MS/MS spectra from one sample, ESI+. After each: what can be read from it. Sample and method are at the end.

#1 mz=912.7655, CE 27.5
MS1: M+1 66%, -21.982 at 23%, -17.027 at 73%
• 67.055 → 875 C5H7+
• 69.070 → 548 C5H9+
• 81.070 → 999 C6H9+
• 91.949 → 917
• 91.954 → 622
• 95.086 → 998 C7H11+
• 107.086 → 450 C8H11+
• 109.102 → 840 C8H13+
• 123.118 → 629 C9H15+
• 149.134 → 454 C11H17+
• 261.223 → 496 C18H29O+
• 496.792 → 453
• 599.504 → 739 C39H67O4+
• 615.500 → 594 C39H67O5+
Annotation: Ion formula C57H102NO7+; adduct and structure open. A better scan would help confirm this. Retention time: 1076 s.

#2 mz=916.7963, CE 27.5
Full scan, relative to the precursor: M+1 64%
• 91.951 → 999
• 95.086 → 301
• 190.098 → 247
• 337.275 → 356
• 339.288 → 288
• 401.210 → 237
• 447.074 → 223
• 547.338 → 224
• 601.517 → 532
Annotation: Ion formula probably C57H106NO7+. This ion alone may not settle the call. Retention time: 1074 s.

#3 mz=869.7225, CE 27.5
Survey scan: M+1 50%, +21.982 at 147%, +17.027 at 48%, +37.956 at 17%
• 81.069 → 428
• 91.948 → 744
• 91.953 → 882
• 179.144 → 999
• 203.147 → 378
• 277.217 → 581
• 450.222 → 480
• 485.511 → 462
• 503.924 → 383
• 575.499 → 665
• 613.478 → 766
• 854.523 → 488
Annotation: Ion formula probably C55H97O7+. This ion alone may not settle the call. Retention time: 1074 s.

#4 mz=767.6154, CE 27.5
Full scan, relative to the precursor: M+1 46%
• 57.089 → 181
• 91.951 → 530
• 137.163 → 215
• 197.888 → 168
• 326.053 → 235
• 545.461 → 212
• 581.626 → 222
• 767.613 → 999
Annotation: Ion formula C47H84NaO6+; adduct and structure open. A better scan would help confirm this. Retention time: 1074 s.

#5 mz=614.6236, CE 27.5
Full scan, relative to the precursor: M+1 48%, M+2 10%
• 91.949 → 34
• 91.955 → 12
• 264.269 → 999 C18H34N+
Annotation: Tentatively the lipid Cer 42:1;O2 (C42H83NO3, [M+H-2H2O]+). A better scan would help confirm this. Retention time: 1078 s.

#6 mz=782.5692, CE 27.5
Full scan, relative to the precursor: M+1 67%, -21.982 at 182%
• 91.949 → 121
• 91.955 → 79
• 93.085 → 49
• 93.120 → 45
• 146.982 → 73
• 165.113 → 47 C7H17O4+
• 184.074 → 999 C5H15NO4P+
• 260.929 → 52
• 530.118 → 51
Annotation: Likely formula C44H80NO8P ([M+H]+, ion C44H81NO8P+). Likely class: Glycerophospholipids. Retention time: 1070 s.

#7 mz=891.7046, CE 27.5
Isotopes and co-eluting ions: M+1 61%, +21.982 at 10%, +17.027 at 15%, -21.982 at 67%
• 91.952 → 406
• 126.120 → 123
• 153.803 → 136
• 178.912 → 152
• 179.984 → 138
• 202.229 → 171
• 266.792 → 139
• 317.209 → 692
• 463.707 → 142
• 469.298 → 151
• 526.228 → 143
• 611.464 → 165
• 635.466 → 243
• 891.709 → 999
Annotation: Ion formula probably C55H96NaO7+. A better scan would help confirm this. Retention time: 1078 s.

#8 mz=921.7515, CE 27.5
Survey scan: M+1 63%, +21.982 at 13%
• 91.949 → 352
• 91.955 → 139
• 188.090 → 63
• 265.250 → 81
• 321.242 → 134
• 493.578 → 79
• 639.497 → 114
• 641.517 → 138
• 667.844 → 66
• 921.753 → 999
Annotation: Ion formula C57H102NaO7+; adduct and structure open. A better scan would help confirm this. Retention time: 1076 s.

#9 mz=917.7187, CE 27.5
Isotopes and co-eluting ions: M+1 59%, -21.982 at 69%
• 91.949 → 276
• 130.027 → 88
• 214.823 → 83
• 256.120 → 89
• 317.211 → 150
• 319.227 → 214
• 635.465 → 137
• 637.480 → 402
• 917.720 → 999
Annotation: Likely formula C57H98O7 ([M+Na]+, ion C57H98NaO7+). Retention time: 1068 s.

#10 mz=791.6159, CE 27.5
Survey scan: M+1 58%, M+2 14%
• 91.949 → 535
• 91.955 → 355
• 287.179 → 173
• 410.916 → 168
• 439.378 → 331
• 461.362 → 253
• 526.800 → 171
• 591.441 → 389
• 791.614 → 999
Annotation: Ion formula C49H84NaO6+; adduct and structure open. A better scan would help confirm this. Retention time: 1074 s.

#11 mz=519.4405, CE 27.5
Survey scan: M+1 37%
• 57.070 → 470 C4H9+
• 67.055 → 381 C5H7+
• 69.070 → 190 C5H9+
• 71.086 → 407 C5H11+
• 81.070 → 667 C6H9+
• 83.086 → 256 C6H11+
• 85.102 → 288 C6H13+
• 93.070 → 158 C7H9+
• 95.086 → 999 C7H11+
• 109.102 → 687 C8H13+
• 123.117 → 265 C9H15+
• 183.175 → 271 C12H23O+
• 263.237 → 141 C18H31O+
• 519.442 → 477 precursor
Annotation: Ion formula probably C33H59O4+. Retention time: 1074 s.

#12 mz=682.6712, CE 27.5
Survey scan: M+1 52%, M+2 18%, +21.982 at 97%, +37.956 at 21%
• 60.045 → 999 C2H6NO+
• 91.952 → 526
• 100.955 → 160
• 158.092 → 157
• 264.269 → 290 C18H34N+
• 282.281 → 482 C18H36NO+
• 300.290 → 451 C18H38NO2+
• 382.407 → 179 C25H52NO+
• 664.659 → 505 C43H86NO3+ loss of H2O
Annotation: Tentatively the lipid Cer 43:0;O3 (C43H87NO4, [M+H]+). Retention time: 1074 s.

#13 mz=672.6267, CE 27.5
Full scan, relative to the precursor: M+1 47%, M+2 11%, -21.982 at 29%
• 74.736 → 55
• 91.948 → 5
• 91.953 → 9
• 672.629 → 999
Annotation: Ion formula probably C42H83NNaO3+. This ion alone may not settle the call. Retention time: 1078 s.

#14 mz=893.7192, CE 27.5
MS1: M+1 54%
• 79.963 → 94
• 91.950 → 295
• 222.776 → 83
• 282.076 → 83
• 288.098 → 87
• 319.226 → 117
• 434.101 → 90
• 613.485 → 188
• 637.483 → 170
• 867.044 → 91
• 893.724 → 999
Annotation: Ion formula C55H98NaO7+; adduct and structure open. A better scan would help confirm this. Retention time: 1070 s.

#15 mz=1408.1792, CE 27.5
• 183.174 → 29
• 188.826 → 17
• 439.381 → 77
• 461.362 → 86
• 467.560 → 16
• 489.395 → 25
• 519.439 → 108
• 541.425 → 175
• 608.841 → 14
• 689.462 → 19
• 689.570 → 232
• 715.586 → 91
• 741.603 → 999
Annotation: Ion formula probably C86H160NaO12+. This ion alone may not settle the call. Some main peaks are unassigned, so the spectrum may be mixed. Retention time: 1068 s.

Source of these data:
Acquired on: Thermo Q Exactive Orbitrap
Run type: pooled QC
Sample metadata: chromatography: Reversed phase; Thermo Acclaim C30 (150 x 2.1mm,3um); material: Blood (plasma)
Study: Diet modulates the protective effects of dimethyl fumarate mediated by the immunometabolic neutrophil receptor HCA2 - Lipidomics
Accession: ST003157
